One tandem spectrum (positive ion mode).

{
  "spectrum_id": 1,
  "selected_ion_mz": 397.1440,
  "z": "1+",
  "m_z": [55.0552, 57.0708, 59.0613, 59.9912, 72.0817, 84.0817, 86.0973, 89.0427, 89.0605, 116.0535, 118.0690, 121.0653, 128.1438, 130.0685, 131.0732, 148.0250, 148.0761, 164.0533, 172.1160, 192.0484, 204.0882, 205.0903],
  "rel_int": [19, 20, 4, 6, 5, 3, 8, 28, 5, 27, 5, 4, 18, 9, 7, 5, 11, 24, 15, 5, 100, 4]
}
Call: Formula candidates: C18H25N2O6S+ (100% of fragment height). Low-mass fragments fit 128.1438 C8H18N+, 86.0973 C5H12N+, 72.0817 C4H10N+, 57.0708 C4H9+, 55.0552 C4H7+. Observed at 31.9 min.

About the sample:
Source given for the study: environmental samples
Sample metadata: method: hydroxyl derivatization
Study: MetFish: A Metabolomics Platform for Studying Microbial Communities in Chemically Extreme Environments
